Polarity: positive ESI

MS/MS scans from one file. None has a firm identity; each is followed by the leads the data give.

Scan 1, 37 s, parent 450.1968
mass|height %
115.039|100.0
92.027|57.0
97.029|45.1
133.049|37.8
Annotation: [M+NH4]+ of C19H28O11; probably osmanthuside H, OCC1(O)COC(OCC2OC(OCCc3ccc(O)cc3)C(O)C(O)C2O)C1O or a near isomer.
Annotated peaks: m/z 97.029 C5H5O2+; m/z 115.039 C5H7O3+; m/z 133.049 C5H9O4+
Structure candidates for C19H28O11 [M+NH4]+, most likely first: 9% osmanthuside H, OCC1(O)COC(OCC2OC(OCCc3ccc(O)cc3)C(O)C(O)C2O)C1O; 9% OCCc1ccc(OC2OC(COC3OC(CO)C(O)C3O)C(O)C(O)C2O)cc1; 7% OCC1(O)COC(OCC2OC(OCCc3cccc(O)c3)C(O)C(O)C2O)C1O (in silico); 6% Darendoside A, OCC1OC(OCCc2ccc(O)cc2)C(OC2OCC(O)(CO)C2O)C(O)C1O; 6% OCC1OC(OCCc2ccc(O)cc2)C(OC2OCC(O)C(O)C2O)C(O)C1O; 63% other

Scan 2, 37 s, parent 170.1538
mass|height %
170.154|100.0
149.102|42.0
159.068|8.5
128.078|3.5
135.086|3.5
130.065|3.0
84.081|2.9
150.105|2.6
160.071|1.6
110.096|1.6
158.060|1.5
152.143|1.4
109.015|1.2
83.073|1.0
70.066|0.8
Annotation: Tentative composition C10H20NO+.

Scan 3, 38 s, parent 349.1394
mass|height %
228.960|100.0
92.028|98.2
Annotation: Ion formula C17H21N2O6+; adduct and structure open. Another ion of the same compound would help confirm this. Some main peaks are unassigned, so the spectrum may be mixed.

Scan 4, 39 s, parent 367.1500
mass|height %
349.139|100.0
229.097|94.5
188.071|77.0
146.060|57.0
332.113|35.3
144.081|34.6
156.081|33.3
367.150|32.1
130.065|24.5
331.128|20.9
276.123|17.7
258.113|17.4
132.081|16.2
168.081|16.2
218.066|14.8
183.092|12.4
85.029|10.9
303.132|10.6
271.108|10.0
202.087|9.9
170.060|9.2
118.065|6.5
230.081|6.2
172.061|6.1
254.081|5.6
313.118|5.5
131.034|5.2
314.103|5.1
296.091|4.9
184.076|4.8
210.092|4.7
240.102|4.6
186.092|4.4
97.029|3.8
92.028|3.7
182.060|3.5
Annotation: [M+H]+ of C17H22N2O7; probably 1-beta-D-Glucopyranosyl-L-tryptophan, NC(Cc1cn(C2OC(CO)C(O)C(O)C2O)c2ccccc12)C(=O)O or a near isomer.
Annotated peaks: m/z 85.029 C4H5O2+; m/z 118.065 C8H8N+; m/z 130.065 C9H8N+; m/z 131.034 C5H7O4+; m/z 132.081 C9H10N+; m/z 144.081 C10H10N+; m/z 146.060 C9H8NO+; m/z 156.081 C11H10N+; m/z 168.081 C12H10N+; m/z 170.060 C11H8NO+; m/z 172.061 C7H10NO4+; m/z 183.092 C12H11N2+; m/z 184.076 C12H10NO+; m/z 186.092 C12H12NO+; m/z 188.071 C11H10NO2+; m/z 202.087 C12H12NO2+; m/z 210.092 C14H12NO+; m/z 218.066 C8H12NO6+; m/z 229.097 C13H13N2O2+; m/z 230.081 C13H12NO3+; m/z 240.102 C15H14NO2+; m/z 254.081 C15H12NO3+; m/z 258.113 C15H16NO3+; m/z 271.108 C15H15N2O3+ loss of C2H8O4; m/z 276.123 C15H18NO4+ loss of C2H5NO3; m/z 313.118 C17H17N2O4+ loss of 3 H2O; m/z 314.103 C17H16NO5+ loss of 2 H2O + NH3; m/z 331.128 C17H19N2O5+ loss of 2 H2O; m/z 332.113 C17H18NO6+ loss of H2O + NH3; m/z 349.139 C17H21N2O6+ loss of H2O; m/z 367.150 C17H23N2O7+ precursor
Structure candidates for C17H22N2O7 [M+H]+, most likely first: 30% Tryptophan 2-C-mannoside, NC(Cc1c(C2OC(CO)C(O)C(O)C2O)[nH]c2ccccc12)C(=O)O; 22% 1-beta-D-Glucopyranosyl-L-tryptophan, NC(Cc1cn(C2OC(CO)C(O)C(O)C2O)c2ccccc12)C(=O)O; 3% O=C(O)C1Cc2c([nH]c3ccccc23)C(C(O)C(O)C(O)C(O)CO)N1; 45% other

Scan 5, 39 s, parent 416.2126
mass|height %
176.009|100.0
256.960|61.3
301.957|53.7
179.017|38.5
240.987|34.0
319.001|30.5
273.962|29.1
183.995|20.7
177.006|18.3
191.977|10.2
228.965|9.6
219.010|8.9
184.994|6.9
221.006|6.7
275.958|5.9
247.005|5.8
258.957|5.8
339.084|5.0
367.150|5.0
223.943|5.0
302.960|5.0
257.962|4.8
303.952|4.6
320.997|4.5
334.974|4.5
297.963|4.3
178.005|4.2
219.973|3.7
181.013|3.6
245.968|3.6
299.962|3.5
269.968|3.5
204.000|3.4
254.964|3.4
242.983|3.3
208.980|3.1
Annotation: Ion formula C16H34NO11+; adduct and structure open. A better scan would help confirm this. Some main peaks are unassigned, so the spectrum may be mixed.

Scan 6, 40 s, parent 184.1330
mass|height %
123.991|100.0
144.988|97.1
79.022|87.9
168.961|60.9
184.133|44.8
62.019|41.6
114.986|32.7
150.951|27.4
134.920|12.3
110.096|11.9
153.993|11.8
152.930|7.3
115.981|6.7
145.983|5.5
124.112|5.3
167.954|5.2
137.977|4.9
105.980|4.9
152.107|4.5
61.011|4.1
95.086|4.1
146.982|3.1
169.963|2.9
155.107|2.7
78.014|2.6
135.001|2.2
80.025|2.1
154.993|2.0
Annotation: Ion formula C10H18NO2+; adduct and structure open. Possibly formed in the source. Some main peaks are unassigned, so the spectrum may be mixed.

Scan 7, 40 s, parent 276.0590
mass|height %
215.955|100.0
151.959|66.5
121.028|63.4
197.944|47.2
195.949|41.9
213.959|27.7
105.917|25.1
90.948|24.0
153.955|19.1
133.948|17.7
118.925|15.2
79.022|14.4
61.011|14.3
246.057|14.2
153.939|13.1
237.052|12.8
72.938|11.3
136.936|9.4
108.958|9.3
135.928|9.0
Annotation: Reads as inorganic or metal-containing ion.

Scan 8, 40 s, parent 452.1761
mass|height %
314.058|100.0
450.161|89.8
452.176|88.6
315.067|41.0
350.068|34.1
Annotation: Ion formula C18H30NO12+; adduct and structure open. A better scan would help confirm this.
